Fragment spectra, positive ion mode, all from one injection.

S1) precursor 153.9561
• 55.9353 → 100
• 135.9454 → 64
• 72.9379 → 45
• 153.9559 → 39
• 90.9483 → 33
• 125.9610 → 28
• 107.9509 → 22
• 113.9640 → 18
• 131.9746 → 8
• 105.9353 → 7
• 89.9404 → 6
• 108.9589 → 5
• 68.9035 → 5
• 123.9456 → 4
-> Reads as inorganic or metal-containing ion. RT 0.2 min.

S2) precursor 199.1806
• 74.0972 → 100 (C4H12N+)
• 55.9353 → 35
• 128.9510 → 29
• 55.0551 → 26 (C4H7+)
• 100.0763 → 24 (C5H10NO+ loss of C6H13N)
• 199.1821 → 24 (C11H23N2O+ precursor)
• 69.0707 → 23 (C5H9+)
• 146.9614 → 19
• 83.0862 → 18 (C6H11+)
• 57.0707 → 18 (C4H9+)
• 81.0705 → 18 (C6H9+)
• 135.9454 → 14
• 158.9613 → 12
• 125.0026 → 10
• 67.0550 → 10 (C5H7+)
• 107.0862 → 10 (C8H11+ loss of C3H12N2O)
• 95.0861 → 9 (C7H11+)
• 163.1485 → 9
• 93.0707 → 9 (C7H9+)
• 88.9691 → 8
• 57.0344 → 8 (C3H5O+)
• 121.1016 → 7 (C9H13+ loss of C2H10N2O)
• 71.0500 → 7 (C4H7O+)
• 97.1018 → 7 (C7H13+)
• 79.0550 → 7 (C6H7+)
• 153.9562 → 7
• 72.0452 → 7 (C3H6NO+)
• 72.9379 → 6
-> Best ion formula, uncertain: C11H23N2O+. RT 0.2 min.
Ranked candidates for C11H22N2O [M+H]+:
3-cyclohexyl-1,1-diethylurea, CCN(CC)C(=O)NC1CCCCC1, p=0.35
none of these, p=0.65

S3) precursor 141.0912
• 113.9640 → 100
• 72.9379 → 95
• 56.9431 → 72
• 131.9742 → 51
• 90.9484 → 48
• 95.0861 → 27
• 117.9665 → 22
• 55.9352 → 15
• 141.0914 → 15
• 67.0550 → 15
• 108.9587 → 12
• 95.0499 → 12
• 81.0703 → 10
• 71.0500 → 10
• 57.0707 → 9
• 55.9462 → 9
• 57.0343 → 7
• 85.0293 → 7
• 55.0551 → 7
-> Ion C8H13O2+, likely [M+H]+ of C8H12O2; structure open. Some main peaks are unassigned, so the spectrum may be mixed. RT 0.2 min.

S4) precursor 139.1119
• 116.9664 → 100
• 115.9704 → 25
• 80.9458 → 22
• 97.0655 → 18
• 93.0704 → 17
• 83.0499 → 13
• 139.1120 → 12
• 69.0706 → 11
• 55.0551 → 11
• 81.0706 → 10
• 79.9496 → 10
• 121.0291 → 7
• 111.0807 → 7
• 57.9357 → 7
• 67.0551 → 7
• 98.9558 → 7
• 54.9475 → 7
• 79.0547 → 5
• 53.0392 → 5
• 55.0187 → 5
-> Ion formula C9H15O+; adduct and structure open. Some main peaks are unassigned, so the spectrum may be mixed. RT 0.3 min.

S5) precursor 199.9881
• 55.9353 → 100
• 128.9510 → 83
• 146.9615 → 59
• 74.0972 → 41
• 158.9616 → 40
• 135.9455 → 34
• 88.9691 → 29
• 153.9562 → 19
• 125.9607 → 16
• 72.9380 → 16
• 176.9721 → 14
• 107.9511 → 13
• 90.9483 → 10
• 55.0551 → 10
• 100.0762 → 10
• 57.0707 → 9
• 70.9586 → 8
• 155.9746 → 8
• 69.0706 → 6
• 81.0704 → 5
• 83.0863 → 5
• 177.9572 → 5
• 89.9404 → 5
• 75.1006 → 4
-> Reads as inorganic or metal-containing ion. RT 0.3 min.

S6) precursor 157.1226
• 125.0027 → 100
• 69.0707 → 68 (C5H9+ loss of C4H8O2)
• 97.0081 → 58
• 55.0551 → 50 (C4H7+)
• 106.9924 → 44
• 97.0654 → 39 (C6H9O+ loss of C3H8O)
• 53.9399 → 38
• 93.0704 → 37 (C7H9+ loss of C2H8O2)
• 95.0860 → 22 (C7H11+ loss of C2H6O2)
• 81.0706 → 19 (C6H9+ loss of C3H8O2)
• 111.0807 → 18 (C7H11O+ loss of C2H6O)
• 83.0498 → 17 (C5H7O+ loss of C4H10O)
• 139.0756 → 16
• 97.1018 → 16 (C7H13+ loss of C2H4O2)
• 111.9689 → 16
• 70.9425 → 16
• 53.0395 → 15 (C4H5+)
• 121.1015 → 15 (C9H13+ loss of 2 H2O)
• 139.1121 → 15 (C9H15O+ loss of H2O)
• 57.0344 → 15 (C3H5O+)
• 79.0549 → 14 (C6H7+ loss of C3H10O2)
• 95.0497 → 14 (C6H7O+ loss of C3H10O)
• 67.0549 → 13 (C5H7+ loss of C4H10O2)
• 126.9556 → 13
• 57.0707 → 12 (C4H9+)
• 83.0863 → 11 (C6H11+ loss of C3H6O2)
• 78.9978 → 11
• 55.0186 → 10 (C3H3O+)
-> Ion C9H17O2+, likely [M+H]+ of C9H16O2; structure open. RT 0.3 min.

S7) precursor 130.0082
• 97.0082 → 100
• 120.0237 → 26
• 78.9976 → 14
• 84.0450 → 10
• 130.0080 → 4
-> Reads as aluminium adduct ion (AlC3H5NO3+). RT 0.3 min.

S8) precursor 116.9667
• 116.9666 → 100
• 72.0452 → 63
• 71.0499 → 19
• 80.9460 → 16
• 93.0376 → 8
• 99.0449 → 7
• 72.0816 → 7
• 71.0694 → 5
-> Mass differences fit 2 H2O to 80.9460. RT 0.3 min.

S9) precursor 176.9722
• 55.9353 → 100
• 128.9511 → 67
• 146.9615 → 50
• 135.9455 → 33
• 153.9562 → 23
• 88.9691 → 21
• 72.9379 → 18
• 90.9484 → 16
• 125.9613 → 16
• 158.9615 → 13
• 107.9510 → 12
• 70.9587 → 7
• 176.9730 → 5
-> Reads as inorganic or metal-containing ion. RT 0.4 min.

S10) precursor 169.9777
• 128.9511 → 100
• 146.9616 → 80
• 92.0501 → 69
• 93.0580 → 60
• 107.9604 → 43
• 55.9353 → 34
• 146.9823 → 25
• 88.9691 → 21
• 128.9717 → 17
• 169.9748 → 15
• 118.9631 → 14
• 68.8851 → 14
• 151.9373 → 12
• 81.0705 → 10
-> Reads as inorganic or metal-containing ion. RT 0.4 min.

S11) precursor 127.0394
• 127.0394 → 100 (C6H7O3+ precursor)
• 81.0707 → 34
• 109.0290 → 30 (C6H5O2+ loss of H2O)
• 81.0344 → 24 (C5H5O+ loss of CH2O2)
• 55.0188 → 22 (C3H3O+ loss of C3H4O2)
• 71.0500 → 20 (C4H7O+ loss of C2O2)
• 53.0395 → 20 (C4H5+ loss of C2H2O3)
• 85.0293 → 10 (C4H5O2+ loss of C2H2O)
• 99.0446 → 9 (C5H7O2+ loss of CO)
• 67.9358 → 9
• 79.0548 → 8
• 57.0343 → 7 (C3H5O+ loss of C3H2O2)
• 55.0550 → 6 (C4H7+ loss of C2O3)
• 99.0816 → 6
• 71.0137 → 5 (C3H3O2+ loss of C3H4O)
• 109.0651 → 5
• 69.0709 → 5
• 69.0343 → 5 (C4H5O+ loss of C2H2O2)
• 66.0961 → 4
• 52.9110 → 4
-> Ion formula C6H7O3+; adduct and structure open. RT 0.5 min.

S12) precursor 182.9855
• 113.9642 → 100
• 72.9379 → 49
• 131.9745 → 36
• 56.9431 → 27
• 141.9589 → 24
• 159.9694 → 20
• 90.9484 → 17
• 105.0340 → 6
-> Reads as inorganic or metal-containing ion. RT 0.5 min.

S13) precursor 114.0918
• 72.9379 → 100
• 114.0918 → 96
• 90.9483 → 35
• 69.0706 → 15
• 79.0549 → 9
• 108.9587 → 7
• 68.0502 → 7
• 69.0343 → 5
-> Ion formula C6H12NO+; adduct and structure open. Some main peaks are unassigned, so the spectrum may be mixed. RT 0.6 min.

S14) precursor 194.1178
• 194.1176 → 100 (C11H16NO2+ precursor)
• 135.0442 → 79 (C8H7O2+ loss of C3H9N)
• 58.0660 → 46 (C3H8N+)
• 170.9731 → 16
• 107.0496 → 13 (C7H7O+ loss of C4H9NO)
• 141.9708 → 13
• 171.0252 → 8
• 142.9782 → 6
• 54.0484 → 6
• 191.1996 → 6
-> [M]+ of C11H16NO2; best candidate, uncertain: (4-carboxyphenyl)methyl-trimethylazanium, C[N+](C)(C)Cc1ccc(C(=O)O)cc1. RT 0.6 min.
Ranked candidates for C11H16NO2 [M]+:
(4-carboxyphenyl)methyl-trimethylazanium, C[N+](C)(C)Cc1ccc(C(=O)O)cc1, p=0.55
(3-carboxyphenyl)methyl-trimethylazanium, C[N+](C)(C)Cc1cccc(C(=O)O)c1, p=0.06
none of these, p=0.39

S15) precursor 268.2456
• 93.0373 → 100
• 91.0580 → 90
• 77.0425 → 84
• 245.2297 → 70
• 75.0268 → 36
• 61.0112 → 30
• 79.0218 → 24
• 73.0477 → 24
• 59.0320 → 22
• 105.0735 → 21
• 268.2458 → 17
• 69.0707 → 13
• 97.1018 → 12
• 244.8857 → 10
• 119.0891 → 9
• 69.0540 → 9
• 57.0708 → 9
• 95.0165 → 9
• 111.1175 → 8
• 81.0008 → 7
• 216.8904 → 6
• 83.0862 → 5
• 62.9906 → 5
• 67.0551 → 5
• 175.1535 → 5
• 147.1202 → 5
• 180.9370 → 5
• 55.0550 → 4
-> Unknown. RT 0.6 min.

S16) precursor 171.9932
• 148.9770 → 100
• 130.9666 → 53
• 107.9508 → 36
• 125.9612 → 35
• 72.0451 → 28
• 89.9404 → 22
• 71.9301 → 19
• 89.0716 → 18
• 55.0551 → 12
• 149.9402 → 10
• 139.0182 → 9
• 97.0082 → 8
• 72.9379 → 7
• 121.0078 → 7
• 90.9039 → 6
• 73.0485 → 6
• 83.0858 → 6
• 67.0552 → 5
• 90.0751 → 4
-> Reads as iron adduct ion (FeC4H8N2O2+). RT 0.6 min.

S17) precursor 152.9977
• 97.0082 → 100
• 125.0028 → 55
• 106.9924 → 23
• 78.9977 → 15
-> Reads as metal adduct ion. A better scan would help confirm this. RT 0.7 min.

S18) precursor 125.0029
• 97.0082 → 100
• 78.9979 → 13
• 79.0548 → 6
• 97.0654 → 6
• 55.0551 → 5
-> Reads as inorganic or metal-containing ion. A better scan would help confirm this. RT 0.7 min.

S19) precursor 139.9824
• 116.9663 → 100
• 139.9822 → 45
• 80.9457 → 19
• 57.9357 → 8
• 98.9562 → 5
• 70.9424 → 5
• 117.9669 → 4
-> Reads as inorganic or metal-containing ion. RT 0.7 min.

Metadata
Instrument: Q Exactive
Method: C18 positive, Q Exactive Plus
Run type: blank
Dataset: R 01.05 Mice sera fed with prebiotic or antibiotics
Keywords: C57Bl/6, Mice, plasma
